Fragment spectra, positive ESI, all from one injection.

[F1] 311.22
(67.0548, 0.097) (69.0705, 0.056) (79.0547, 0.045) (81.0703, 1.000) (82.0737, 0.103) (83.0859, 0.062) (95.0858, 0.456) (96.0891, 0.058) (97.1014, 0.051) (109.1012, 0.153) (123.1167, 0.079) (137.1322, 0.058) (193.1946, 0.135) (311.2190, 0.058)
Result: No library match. No formula scored well. By mass alone: 137.1322 C10H17+, 123.1167 C9H15+, 109.1012 C8H13+, 97.1014 C7H13+, 95.0858 C7H11+. RT 52.2 min.

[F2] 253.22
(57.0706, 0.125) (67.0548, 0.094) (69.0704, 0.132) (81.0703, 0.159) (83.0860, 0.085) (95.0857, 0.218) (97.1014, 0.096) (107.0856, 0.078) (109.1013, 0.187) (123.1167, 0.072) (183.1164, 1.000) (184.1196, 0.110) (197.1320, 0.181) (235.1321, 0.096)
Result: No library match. No formula scored well. RT 52.1 min.

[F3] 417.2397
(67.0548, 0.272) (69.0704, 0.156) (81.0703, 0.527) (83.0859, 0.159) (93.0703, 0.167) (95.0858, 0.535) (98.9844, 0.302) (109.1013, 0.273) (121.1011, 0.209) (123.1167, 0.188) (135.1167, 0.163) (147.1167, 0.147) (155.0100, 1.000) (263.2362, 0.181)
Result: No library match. No formula scored well. By mass alone: 147.1167 C11H15+, 135.1167 C10H15+, 123.1167 C9H15+, 109.1013 C8H13+, 95.0858 C7H11+. RT 52.1 min.

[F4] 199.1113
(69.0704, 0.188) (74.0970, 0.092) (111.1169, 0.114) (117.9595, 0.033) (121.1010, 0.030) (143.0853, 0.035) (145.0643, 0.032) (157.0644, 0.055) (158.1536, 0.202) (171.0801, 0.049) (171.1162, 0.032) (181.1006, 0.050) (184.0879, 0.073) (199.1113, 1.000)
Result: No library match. No formula scored well. By mass alone: 171.1162 C13H15+, 145.0643 C10H9O+, 143.0853 C11H11+, 111.1169 C8H15+. RT 52.1 min.

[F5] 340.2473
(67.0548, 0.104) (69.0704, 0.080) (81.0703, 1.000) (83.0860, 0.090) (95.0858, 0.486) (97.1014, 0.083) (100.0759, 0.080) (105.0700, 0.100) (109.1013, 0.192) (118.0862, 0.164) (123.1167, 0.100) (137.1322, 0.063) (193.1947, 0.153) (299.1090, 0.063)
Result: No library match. No formula scored well. By mass alone: 137.1322 C10H17+, 123.1167 C9H15+, 118.0862 C5H12NO2+, 109.1013 C8H13+, 105.0700 C8H9+, 100.0759 C5H10NO+, 97.1014 C7H13+, 95.0858 C7H11+. RT 52.0 min.

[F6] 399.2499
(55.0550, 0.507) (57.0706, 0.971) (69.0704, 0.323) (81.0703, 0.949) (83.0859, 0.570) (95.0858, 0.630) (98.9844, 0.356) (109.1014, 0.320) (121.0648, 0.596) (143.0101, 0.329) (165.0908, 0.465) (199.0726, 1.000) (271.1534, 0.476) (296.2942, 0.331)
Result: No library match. No formula scored well. By mass alone: 165.0908 C10H13O2+, 121.0648 C8H9O+, 109.1014 C8H13+, 95.0858 C7H11+. RT 52.1 min.

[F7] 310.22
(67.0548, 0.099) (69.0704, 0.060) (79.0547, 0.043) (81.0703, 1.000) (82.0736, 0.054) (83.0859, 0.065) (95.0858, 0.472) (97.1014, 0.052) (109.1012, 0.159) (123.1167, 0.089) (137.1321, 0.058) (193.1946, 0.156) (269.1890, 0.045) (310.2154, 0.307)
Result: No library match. No formula scored well. By mass alone: 137.1321 C10H17+, 123.1167 C9H15+, 109.1012 C8H13+, 97.1014 C7H13+, 95.0858 C7H11+. RT 52.1 min.

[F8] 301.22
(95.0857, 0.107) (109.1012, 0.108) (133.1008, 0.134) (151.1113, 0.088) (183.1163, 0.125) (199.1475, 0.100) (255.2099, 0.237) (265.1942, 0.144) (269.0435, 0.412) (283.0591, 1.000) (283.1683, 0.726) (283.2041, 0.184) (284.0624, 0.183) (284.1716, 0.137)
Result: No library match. No formula scored well. By mass alone: 109.1012 C8H13+, 95.0857 C7H11+. RT 52.0 min.

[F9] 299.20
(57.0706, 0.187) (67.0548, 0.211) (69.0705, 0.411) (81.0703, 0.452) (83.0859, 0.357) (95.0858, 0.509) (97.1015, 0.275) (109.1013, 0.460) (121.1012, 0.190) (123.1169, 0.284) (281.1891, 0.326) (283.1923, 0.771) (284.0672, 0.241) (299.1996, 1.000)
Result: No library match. No formula scored well. By mass alone: 123.1169 C9H15+, 109.1013 C8H13+, 97.1015 C7H13+, 95.0858 C7H11+. RT 52.1 min.

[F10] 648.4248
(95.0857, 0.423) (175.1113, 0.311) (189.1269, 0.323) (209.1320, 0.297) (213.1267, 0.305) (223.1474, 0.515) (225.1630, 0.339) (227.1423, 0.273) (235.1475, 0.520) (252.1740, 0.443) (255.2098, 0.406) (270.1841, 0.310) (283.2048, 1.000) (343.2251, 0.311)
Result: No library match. No formula scored well. By mass alone: 95.0857 C7H11+. RT 52.1 min.

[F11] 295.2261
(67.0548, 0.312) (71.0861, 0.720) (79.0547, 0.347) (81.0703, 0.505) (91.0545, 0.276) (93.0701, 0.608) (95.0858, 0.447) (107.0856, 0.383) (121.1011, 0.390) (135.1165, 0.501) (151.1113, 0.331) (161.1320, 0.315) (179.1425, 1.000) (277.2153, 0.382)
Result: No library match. No formula scored well. By mass alone: 161.1320 C12H17+, 151.1113 C10H15O+, 135.1165 C10H15+, 107.0856 C8H11+, 95.0858 C7H11+, 93.0701 C7H9+, 91.0545 C7H7+. RT 52.0 min.

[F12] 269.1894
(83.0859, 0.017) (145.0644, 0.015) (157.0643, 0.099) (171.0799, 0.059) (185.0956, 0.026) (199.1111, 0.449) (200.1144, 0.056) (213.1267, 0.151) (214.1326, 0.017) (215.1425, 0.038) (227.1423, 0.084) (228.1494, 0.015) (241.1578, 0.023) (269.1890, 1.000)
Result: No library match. No formula scored well. By mass alone: 171.0799 C12H11O+, 157.0643 C11H9O+. RT 52.1 min.

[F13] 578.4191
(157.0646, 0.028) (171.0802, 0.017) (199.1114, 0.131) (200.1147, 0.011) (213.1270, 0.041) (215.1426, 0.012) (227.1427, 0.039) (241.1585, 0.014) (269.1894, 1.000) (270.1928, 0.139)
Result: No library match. No formula scored well. RT 52.1 min.

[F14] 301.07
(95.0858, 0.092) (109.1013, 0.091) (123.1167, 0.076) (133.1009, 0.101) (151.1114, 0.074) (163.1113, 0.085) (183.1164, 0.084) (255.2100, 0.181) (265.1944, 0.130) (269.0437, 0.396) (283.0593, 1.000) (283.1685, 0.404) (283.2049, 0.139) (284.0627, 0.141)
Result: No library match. No formula scored well. By mass alone: 95.0858 C7H11+. RT 52.0 min.

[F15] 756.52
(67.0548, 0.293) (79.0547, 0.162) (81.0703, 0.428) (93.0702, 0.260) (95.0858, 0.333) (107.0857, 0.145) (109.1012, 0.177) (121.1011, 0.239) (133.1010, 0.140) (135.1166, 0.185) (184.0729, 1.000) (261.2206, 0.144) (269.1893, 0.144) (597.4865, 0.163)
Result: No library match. No formula scored well. By mass alone: 135.1166 C10H15+, 133.1010 C10H13+, 109.1012 C8H13+, 107.0857 C8H11+, 95.0858 C7H11+, 93.0702 C7H9+. RT 52.1 min.

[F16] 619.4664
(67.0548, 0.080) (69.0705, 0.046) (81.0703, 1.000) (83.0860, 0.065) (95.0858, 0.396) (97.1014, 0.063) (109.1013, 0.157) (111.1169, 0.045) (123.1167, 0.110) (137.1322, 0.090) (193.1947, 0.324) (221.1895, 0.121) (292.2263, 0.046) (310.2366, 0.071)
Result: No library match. No formula scored well. By mass alone: 137.1322 C10H17+, 123.1167 C9H15+, 109.1013 C8H13+, 97.1014 C7H13+, 95.0858 C7H11+. RT 52.2 min.

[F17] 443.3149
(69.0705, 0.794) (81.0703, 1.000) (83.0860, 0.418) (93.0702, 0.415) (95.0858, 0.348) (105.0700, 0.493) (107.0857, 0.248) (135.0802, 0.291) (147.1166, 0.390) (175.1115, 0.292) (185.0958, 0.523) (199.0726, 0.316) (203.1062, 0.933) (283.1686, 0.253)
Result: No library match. No formula scored well. By mass alone: 147.1166 C11H15+, 135.0802 C9H11O+, 107.0857 C8H11+, 105.0700 C8H9+, 95.0858 C7H11+, 93.0702 C7H9+. RT 52.2 min.

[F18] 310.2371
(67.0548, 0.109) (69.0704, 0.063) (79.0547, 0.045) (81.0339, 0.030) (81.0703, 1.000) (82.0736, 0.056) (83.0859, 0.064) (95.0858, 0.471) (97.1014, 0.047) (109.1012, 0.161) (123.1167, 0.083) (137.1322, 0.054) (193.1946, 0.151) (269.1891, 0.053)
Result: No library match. No formula scored well. By mass alone: 137.1322 C10H17+, 123.1167 C9H15+, 109.1012 C8H13+, 95.0858 C7H11+. RT 52.2 min.

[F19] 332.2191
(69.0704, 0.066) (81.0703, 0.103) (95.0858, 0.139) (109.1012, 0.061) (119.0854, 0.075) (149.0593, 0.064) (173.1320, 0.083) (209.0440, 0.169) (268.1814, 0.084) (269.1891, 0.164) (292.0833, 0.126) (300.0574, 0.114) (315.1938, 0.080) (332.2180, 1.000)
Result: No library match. No formula scored well. By mass alone: 119.0854 C9H11+, 109.1012 C8H13+, 95.0858 C7H11+. RT 52.2 min.

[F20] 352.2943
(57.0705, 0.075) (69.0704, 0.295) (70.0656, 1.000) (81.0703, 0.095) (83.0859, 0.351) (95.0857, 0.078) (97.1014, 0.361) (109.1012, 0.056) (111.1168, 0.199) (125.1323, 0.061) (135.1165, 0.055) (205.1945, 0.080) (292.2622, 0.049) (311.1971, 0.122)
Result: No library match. No formula scored well. By mass alone: 135.1165 C10H15+, 125.1323 C9H17+, 111.1168 C8H15+, 109.1012 C8H13+, 97.1014 C7H13+, 95.0857 C7H11+. RT 52.0 min.

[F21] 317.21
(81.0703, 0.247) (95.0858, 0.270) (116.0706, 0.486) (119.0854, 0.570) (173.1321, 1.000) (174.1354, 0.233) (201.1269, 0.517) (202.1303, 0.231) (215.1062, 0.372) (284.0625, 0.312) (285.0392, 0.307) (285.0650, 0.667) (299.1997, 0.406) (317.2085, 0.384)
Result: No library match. No formula scored well. By mass alone: 173.1321 C13H17+, 119.0854 C9H11+, 116.0706 C5H10NO2+, 95.0858 C7H11+. RT 52.0 min.

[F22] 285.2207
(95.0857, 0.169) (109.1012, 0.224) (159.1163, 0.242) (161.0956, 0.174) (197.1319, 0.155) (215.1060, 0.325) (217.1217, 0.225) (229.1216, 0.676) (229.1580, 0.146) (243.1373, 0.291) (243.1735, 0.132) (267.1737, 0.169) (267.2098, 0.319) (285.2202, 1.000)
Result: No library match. No formula scored well. By mass alone: 161.0956 C11H13O+, 159.1163 C12H15+, 109.1012 C8H13+, 95.0857 C7H11+. RT 52.0 min.

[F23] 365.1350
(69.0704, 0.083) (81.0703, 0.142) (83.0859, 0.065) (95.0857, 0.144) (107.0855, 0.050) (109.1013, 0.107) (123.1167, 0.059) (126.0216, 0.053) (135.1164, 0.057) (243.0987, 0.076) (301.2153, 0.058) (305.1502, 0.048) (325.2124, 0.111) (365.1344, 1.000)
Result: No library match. No formula scored well. By mass alone: 135.1164 C10H15+, 123.1167 C9H15+, 109.1013 C8H13+, 107.0855 C8H11+, 95.0857 C7H11+, 83.0859 C6H11+. RT 52.1 min.

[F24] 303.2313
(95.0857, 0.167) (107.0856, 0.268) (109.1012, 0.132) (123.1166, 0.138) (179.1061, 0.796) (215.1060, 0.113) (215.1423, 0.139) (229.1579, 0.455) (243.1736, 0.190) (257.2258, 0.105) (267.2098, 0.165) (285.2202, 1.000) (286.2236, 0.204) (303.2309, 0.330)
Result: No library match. No formula scored well. By mass alone: 123.1166 C9H15+, 109.1012 C8H13+, 107.0856 C8H11+, 95.0857 C7H11+. RT 52.0 min.

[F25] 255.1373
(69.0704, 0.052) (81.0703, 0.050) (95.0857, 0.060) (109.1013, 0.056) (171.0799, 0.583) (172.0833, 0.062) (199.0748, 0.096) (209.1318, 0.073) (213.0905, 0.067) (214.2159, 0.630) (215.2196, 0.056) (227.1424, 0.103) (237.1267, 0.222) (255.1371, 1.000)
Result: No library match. No formula scored well. By mass alone: 171.0799 C12H11O+, 109.1013 C8H13+, 95.0857 C7H11+. RT 52.0 min.

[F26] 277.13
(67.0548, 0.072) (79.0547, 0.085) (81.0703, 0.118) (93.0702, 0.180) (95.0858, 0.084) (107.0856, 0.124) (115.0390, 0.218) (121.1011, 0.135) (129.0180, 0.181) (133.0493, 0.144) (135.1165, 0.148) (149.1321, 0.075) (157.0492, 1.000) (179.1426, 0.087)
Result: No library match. No formula scored well. By mass alone: 135.1165 C10H15+, 115.0390 C5H7O3+, 107.0856 C8H11+, 95.0858 C7H11+, 93.0702 C7H9+. RT 52.0 min.

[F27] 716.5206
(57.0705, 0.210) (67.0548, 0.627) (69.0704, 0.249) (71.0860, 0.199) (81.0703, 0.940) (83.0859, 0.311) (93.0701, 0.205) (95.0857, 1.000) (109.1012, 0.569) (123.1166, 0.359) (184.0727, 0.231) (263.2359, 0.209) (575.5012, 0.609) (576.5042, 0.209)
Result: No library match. No formula scored well. By mass alone: 123.1166 C9H15+, 109.1012 C8H13+, 95.0857 C7H11+, 93.0701 C7H9+. RT 52.0 min.

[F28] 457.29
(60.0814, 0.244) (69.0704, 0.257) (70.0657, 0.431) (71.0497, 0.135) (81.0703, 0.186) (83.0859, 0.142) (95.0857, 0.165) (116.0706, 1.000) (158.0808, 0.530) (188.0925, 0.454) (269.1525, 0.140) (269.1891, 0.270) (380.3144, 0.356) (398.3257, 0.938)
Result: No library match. No formula scored well. By mass alone: 158.0808 C7H12NO3+, 116.0706 C5H10NO2+, 95.0857 C7H11+. RT 52.0 min.

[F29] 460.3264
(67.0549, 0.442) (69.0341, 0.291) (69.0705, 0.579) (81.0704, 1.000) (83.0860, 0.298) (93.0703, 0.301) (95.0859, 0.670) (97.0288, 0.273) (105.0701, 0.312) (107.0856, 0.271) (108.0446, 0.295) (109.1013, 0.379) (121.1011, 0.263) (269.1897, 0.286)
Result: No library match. No formula scored well. By mass alone: 109.1013 C8H13+, 108.0446 C6H6NO+, 107.0856 C8H11+, 105.0701 C8H9+, 97.0288 C5H5O2+, 95.0859 C7H11+. RT 52.1 min.

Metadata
Source: Aspergillus wentii
MS platform: Q Exactive
Study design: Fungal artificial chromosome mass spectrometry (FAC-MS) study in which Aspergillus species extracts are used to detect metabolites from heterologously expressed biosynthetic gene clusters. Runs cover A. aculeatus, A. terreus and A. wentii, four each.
Data set: FAC-MS A terreus
